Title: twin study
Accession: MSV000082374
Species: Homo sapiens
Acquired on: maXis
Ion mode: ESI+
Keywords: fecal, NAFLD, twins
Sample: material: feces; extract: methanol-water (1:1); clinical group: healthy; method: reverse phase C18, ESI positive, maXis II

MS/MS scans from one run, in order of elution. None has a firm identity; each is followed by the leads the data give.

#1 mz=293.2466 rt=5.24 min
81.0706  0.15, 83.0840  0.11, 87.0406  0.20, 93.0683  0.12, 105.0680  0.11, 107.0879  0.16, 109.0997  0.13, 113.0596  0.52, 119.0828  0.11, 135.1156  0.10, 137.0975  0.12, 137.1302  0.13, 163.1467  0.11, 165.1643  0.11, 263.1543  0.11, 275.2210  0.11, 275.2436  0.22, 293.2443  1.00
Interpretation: Ion formula probably C19H33O2+.

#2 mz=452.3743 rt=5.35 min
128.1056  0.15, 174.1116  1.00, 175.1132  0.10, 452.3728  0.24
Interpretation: Ion formula probably C27H50NO4+.
Peak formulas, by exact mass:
m/z 452.3728 C27H50NO4+ precursor
m/z 174.1116 C8H16NO3+
m/z 128.1056 C7H14NO+

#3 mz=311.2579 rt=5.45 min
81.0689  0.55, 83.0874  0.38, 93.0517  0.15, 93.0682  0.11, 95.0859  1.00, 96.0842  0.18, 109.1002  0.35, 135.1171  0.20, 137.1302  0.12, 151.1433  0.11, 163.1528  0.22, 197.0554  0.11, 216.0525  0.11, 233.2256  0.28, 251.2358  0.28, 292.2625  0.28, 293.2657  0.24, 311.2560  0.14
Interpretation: The ion is C19H35O3+. A better scan would help confirm this.
Peak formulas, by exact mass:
m/z 311.2560 C19H35O3+ precursor
m/z 251.2358 C17H31O+ (loss of C2H4O2)
m/z 233.2256 C17H29+ (loss of C2H6O3)
m/z 135.1171 C10H15+
m/z 109.1002 C8H13+
m/z 95.0859 C7H11+
m/z 81.0689 C6H9+

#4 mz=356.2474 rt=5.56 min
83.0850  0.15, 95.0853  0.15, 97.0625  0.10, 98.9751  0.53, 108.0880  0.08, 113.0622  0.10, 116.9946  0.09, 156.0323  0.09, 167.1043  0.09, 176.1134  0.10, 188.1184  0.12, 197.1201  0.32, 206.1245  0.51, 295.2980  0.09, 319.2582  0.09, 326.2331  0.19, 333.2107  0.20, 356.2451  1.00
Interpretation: Small ions: 95.0853 C7H11+, 83.0850 C6H11+.

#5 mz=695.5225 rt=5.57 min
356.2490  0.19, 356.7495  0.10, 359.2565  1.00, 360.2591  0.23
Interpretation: Ion formula probably C42H72NaO6+.
Peak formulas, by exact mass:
m/z 356.2490 C27H32+•

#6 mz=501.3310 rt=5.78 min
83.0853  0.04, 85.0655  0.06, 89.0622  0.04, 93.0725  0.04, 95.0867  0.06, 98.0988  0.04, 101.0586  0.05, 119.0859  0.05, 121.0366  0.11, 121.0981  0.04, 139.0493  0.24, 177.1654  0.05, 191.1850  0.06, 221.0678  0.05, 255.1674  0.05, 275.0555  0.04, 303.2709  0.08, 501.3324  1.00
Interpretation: Small ions: 139.0493 C6H7N2O2+, 119.0859 C9H11+, 85.0655 C5H9O+, 83.0853 C6H11+.

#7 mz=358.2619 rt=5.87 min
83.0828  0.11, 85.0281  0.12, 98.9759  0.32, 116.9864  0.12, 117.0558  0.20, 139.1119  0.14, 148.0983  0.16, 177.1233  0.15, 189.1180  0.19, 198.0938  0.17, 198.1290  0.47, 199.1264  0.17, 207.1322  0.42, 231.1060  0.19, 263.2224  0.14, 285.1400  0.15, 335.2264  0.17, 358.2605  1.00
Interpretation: Small ions: 139.1119 C9H15O+, 85.0281 C4H5O2+.

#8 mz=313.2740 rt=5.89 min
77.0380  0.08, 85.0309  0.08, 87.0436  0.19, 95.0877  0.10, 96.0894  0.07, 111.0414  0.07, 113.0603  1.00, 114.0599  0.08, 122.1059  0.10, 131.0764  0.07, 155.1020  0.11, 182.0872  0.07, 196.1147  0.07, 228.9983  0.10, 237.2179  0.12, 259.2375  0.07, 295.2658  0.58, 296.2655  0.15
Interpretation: Ion formula probably C19H37O3+.
Peak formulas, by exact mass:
m/z 113.0603 C6H9O2+
m/z 87.0436 C4H7O2+
m/z 77.0380 C6H5+

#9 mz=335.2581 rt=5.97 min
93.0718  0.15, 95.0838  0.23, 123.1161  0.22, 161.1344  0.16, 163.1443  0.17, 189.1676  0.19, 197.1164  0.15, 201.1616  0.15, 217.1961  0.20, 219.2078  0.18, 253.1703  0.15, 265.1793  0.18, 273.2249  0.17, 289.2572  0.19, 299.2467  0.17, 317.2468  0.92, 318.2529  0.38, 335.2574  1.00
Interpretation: The ion is C21H35O3+.

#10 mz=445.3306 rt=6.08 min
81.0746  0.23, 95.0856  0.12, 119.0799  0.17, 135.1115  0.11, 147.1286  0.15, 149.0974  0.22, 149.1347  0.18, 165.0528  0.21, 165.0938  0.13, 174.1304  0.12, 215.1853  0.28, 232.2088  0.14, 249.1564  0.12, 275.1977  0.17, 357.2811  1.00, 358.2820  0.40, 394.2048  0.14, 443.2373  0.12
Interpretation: Small ions: 135.1115 C5H15N2O2+, 95.0856 C7H11+.

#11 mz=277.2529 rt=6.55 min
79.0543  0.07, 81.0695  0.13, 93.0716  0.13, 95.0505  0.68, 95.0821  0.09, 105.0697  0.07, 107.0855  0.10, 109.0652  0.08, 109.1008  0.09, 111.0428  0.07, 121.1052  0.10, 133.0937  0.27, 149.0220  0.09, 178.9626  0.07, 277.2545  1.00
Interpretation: Small ions: 109.1008 C8H13+, 109.0652 C7H9O+, 107.0855 C8H11+, 105.0697 C8H9+, 81.0695 C6H9+, 79.0543 C6H7+.

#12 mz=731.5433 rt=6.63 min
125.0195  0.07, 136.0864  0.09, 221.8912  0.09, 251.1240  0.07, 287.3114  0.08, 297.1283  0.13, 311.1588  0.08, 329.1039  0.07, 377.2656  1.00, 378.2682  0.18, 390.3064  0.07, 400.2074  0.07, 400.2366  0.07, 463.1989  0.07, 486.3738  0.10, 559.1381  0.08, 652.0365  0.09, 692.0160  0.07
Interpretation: Ion formula probably C42H76NaO8+. Another ion of the same compound would help confirm this.
Peak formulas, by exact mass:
m/z 251.1240 C12H20NaO4+
m/z 125.0195 C4H6NaO3+

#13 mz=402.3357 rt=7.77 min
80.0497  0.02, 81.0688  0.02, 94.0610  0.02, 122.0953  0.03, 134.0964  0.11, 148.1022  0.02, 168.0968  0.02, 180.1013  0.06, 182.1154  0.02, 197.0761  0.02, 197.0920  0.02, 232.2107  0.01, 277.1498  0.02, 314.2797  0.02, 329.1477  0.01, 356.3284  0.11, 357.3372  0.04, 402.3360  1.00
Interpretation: Ion formula probably C26H44NO2+.
Peak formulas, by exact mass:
m/z 402.3360 C26H44NO2+ precursor
m/z 357.3372 C25H43N+•
m/z 356.3284 C25H42N+ (loss of CH2O2)
m/z 180.1013 C10H14NO2+
m/z 134.0964 C9H12N+
m/z 122.0953 C8H12N+
m/z 81.0688 C6H9+
m/z 80.0497 C5H6N+
